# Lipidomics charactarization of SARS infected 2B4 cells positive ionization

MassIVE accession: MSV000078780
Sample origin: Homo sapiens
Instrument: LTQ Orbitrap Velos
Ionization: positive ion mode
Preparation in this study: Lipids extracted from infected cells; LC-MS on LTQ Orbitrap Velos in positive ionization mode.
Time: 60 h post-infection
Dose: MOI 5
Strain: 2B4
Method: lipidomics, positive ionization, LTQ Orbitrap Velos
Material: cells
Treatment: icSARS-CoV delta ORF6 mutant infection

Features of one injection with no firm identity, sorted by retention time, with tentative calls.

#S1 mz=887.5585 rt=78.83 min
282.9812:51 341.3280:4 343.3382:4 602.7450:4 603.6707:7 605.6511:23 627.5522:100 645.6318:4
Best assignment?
Ion C45H85NaO13P+, likely [M+Na]+ of C45H85O13P; structure open. Likely class: Glycerophospholipids. This scan alone may not settle the call.
Peak assignments: 627.5522 = C38H75O6+ | 282.9812 = C5H9NaO10P+

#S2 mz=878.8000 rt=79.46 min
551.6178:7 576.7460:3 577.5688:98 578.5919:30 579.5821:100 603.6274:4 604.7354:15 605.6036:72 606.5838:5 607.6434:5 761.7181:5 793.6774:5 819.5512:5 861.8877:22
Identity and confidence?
Best ion formula, uncertain: C55H106NO6+. The selected precursor is its M+2 isotope peak.

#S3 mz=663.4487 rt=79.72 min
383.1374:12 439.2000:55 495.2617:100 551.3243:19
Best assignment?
[M+H]+ of C42H63O4P; probably Tris(2,4-di-tert-butylphenyl)phosphate, CC(C)(C)c1ccc(OP(=O)(Oc2ccc(C(C)(C)C)cc2C(C)(C)C)Oc2ccc(C(C)(C)C)cc2C(C)(C)C)c(C(C)(C)C)c1 or a near isomer. Likely class: Organic phosphoric acids and derivatives.
Ranked candidates for C42H63O4P [M+H]+: 0.43 Tris(2,4-di-tert-butylphenyl)phosphate, CC(C)(C)c1ccc(OP(=O)(Oc2ccc(C(C)(C)C)cc2C(C)(C)C)Oc2ccc(C(C)(C)C)cc2C(C)(C)C)c(C(C)(C)C)c1 | 0.03 tris(3,5-ditert-butylphenyl) phosphate, CC(C)(C)c1cc(OP(=O)(Oc2cc(C(C)(C)C)cc(C(C)(C)C)c2)Oc2cc(C(C)(C)C)cc(C(C)(C)C)c2)cc(C(C)(C)C)c1 | 0.54 none of these
Peak assignments: 551.3243 = C34H48O4P+ | 495.2617 = C30H40O4P+ | 439.2000 = C26H32O4P+ | 383.1374 = C22H24O4P+

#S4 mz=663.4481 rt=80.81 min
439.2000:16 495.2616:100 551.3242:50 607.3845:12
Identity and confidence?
[M+H]+ of C42H63O4P; probably Tris(2,4-di-tert-butylphenyl)phosphate, CC(C)(C)c1ccc(OP(=O)(Oc2ccc(C(C)(C)C)cc2C(C)(C)C)Oc2ccc(C(C)(C)C)cc2C(C)(C)C)c(C(C)(C)C)c1 or a near isomer. Likely class: Organic phosphoric acids and derivatives.
Ranked candidates for C42H63O4P [M+H]+: 0.43 Tris(2,4-di-tert-butylphenyl)phosphate, CC(C)(C)c1ccc(OP(=O)(Oc2ccc(C(C)(C)C)cc2C(C)(C)C)Oc2ccc(C(C)(C)C)cc2C(C)(C)C)c(C(C)(C)C)c1 | 0.04 tris(3,5-ditert-butylphenyl) phosphate, CC(C)(C)c1cc(OP(=O)(Oc2cc(C(C)(C)C)cc(C(C)(C)C)c2)Oc2cc(C(C)(C)C)cc(C(C)(C)C)c2)cc(C(C)(C)C)c1 | 0.53 none of these
Peak assignments: 607.3845 = C38H56O4P+ loss of C4H8 | 551.3242 = C34H48O4P+ | 495.2616 = C30H40O4P+ | 439.2000 = C26H32O4P+

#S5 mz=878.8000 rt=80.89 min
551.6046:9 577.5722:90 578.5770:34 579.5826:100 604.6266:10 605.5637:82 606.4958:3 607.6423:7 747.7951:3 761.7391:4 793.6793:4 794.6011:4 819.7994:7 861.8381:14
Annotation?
Ion formula C55H106NO6+; adduct and structure open. The selected precursor is its M+2 isotope peak.

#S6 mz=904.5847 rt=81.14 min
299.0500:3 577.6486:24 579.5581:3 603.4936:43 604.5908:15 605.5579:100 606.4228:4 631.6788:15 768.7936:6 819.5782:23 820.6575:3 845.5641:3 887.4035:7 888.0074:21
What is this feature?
Best ion formula, uncertain: C47H87NO13P+.
Peak assignments: 606.4228 = C35H61NO5P+ | 605.5579 = C36H78O4P+ | 603.4936 = C38H67O5+

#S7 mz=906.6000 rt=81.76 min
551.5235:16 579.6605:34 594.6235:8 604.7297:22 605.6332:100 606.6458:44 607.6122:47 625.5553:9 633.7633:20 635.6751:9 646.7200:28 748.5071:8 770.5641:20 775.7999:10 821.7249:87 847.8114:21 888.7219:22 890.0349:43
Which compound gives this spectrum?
Best ion formula, uncertain: C47H89NO13P+. Another ion of the same compound would help confirm this.

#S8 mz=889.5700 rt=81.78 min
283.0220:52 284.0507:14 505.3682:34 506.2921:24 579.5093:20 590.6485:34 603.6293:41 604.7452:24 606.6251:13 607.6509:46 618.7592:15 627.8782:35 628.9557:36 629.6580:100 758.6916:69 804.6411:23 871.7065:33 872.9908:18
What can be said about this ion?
Best ion formula, uncertain: C45H87NaO13P+.

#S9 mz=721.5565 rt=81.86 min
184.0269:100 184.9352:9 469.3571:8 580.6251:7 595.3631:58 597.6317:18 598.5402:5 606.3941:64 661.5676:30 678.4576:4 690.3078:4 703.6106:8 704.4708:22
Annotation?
Best ion formula, uncertain: C42H78N2O5P+. This scan alone may not settle the call.

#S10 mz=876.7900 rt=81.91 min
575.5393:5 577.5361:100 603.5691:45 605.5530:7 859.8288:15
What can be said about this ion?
Best ion formula, uncertain: C55H106NO6+. This scan alone may not settle the call.
Peak assignments: 603.5691 = C40H75O3+

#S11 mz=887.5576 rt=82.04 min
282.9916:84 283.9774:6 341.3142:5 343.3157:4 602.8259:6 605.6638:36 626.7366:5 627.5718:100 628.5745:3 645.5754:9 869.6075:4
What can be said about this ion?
Best ion formula, uncertain: C47H84O13P+. This scan alone may not settle the call.

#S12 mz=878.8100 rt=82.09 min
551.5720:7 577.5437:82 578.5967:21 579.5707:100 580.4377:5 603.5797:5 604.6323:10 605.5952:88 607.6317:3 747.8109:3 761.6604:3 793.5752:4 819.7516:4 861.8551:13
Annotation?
Best ion formula, uncertain: C55H108NO6+.

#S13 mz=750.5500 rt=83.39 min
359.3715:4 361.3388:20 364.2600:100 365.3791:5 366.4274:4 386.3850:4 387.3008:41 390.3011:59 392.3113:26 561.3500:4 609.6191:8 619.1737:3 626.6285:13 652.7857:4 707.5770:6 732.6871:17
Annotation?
Ranked ion formulas (unconfirmed): C49H72N3O3+ (53% of fragment height).

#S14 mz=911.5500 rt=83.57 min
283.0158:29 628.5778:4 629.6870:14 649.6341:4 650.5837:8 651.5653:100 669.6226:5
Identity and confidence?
Tentatively the lipid PI 38:3 (C47H85O13P, [M+Na]+). This scan alone may not settle the call.
Peak assignments: 283.0158 = C6H13NaO9P+

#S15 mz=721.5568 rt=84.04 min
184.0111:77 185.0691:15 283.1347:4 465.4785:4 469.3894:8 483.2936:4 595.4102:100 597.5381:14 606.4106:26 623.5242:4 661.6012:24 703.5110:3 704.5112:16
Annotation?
Best ion formula, uncertain: C42H78N2O5P+. This scan alone may not settle the call.

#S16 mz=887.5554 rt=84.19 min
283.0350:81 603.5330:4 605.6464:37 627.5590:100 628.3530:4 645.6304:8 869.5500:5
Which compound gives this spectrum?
Tentatively the lipid PI 38:4 (C47H83O13P, [M+H]+). This scan alone may not settle the call.
Peak assignments: 869.5500 = C47H82O12P+ loss of H2O | 283.0350 = C12H12O6P+

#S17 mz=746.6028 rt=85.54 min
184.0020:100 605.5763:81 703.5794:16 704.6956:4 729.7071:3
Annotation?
Ranked ion formulas (unconfirmed): C42H85NO7P+ (65% of fragment height).

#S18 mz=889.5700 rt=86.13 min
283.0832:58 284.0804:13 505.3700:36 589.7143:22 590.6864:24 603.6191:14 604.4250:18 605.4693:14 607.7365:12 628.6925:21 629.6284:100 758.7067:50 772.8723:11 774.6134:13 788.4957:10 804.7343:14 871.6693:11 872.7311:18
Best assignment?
Best ion formula, uncertain: C47H86O13P+. Another ion of the same compound would help confirm this.

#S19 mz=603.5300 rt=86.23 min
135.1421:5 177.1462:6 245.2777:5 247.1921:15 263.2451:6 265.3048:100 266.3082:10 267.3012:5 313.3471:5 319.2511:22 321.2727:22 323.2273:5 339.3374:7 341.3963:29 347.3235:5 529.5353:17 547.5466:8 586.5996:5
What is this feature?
Best ion formula, uncertain: C39H71O4+.

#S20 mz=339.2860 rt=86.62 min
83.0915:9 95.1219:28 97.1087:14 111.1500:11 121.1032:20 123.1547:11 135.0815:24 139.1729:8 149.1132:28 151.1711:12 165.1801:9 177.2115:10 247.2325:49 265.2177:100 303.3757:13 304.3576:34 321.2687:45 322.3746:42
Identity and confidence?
Best ion formula, uncertain: C21H39O3+. This scan alone may not settle the call. Some main peaks are unassigned, so the spectrum may be mixed.

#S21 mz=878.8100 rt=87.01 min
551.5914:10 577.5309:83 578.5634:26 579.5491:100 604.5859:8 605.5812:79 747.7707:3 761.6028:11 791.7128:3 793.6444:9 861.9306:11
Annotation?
Best ion formula, uncertain: C55H108NO6+. This scan alone may not settle the call.

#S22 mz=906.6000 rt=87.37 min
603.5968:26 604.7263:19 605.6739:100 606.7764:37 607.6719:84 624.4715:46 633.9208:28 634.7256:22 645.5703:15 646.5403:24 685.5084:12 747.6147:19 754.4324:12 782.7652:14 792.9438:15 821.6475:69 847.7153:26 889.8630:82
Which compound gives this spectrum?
Best ion formula, uncertain: C47H89NO13P+. Another ion of the same compound would help confirm this.

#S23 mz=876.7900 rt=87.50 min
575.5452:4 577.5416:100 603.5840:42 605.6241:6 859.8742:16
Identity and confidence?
Best ion formula, uncertain: C55H106NO6+. This scan alone may not settle the call.

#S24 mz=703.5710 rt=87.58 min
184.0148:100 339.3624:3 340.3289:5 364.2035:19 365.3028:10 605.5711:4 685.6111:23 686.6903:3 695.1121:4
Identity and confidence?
Ranked ion formulas (unconfirmed): C46H75N2O3+ (46% of fragment height).

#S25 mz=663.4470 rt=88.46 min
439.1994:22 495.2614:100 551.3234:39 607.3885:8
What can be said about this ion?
[M+H]+ of C42H63O4P; probably Tris(2,4-di-tert-butylphenyl)phosphate, CC(C)(C)c1ccc(OP(=O)(Oc2ccc(C(C)(C)C)cc2C(C)(C)C)Oc2ccc(C(C)(C)C)cc2C(C)(C)C)c(C(C)(C)C)c1 or a near isomer. Likely class: Organic phosphoric acids and derivatives.
Ranked candidates for C42H63O4P [M+H]+: 0.43 Tris(2,4-di-tert-butylphenyl)phosphate, CC(C)(C)c1ccc(OP(=O)(Oc2ccc(C(C)(C)C)cc2C(C)(C)C)Oc2ccc(C(C)(C)C)cc2C(C)(C)C)c(C(C)(C)C)c1 | 0.04 tris(3,5-ditert-butylphenyl) phosphate, CC(C)(C)c1cc(OP(=O)(Oc2cc(C(C)(C)C)cc(C(C)(C)C)c2)Oc2cc(C(C)(C)C)cc(C(C)(C)C)c2)cc(C(C)(C)C)c1 | 0.53 none of these
Peak assignments: 607.3885 = C38H56O4P+ loss of C4H8 | 551.3234 = C34H48O4P+ | 495.2614 = C30H40O4P+ | 439.1994 = C26H32O4P+
